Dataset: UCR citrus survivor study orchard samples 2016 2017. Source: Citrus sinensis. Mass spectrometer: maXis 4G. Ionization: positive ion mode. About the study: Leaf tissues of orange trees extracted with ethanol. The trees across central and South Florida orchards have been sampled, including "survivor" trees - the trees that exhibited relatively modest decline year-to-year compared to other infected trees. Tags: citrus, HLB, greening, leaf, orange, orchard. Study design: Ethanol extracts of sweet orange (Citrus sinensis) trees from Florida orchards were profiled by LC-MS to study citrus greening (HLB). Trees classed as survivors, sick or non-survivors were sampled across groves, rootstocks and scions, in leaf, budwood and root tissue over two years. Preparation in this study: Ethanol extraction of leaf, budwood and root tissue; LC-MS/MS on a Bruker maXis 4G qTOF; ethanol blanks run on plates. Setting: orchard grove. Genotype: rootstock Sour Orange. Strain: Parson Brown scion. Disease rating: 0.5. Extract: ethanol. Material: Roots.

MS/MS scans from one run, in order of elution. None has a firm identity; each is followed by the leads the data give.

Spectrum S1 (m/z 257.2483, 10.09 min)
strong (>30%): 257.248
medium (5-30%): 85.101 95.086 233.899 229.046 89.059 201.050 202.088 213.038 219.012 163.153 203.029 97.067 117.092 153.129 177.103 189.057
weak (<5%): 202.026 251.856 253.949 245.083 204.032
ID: Tentative composition C16H33O2+.

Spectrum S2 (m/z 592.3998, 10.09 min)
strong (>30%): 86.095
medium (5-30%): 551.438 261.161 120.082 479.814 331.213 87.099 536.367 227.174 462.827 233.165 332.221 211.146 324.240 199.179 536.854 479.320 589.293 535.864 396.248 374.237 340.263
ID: By mass alone: 86.095 C5H12N+. Possible markers: 86.095 (leucine or isoleucine immonium).

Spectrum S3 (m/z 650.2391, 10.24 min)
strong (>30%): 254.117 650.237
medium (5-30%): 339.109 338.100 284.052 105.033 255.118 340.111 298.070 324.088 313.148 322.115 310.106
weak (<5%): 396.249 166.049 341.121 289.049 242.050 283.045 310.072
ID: Ranked ion formulas (unconfirmed): C38H36NO9+ (97% of fragment height).
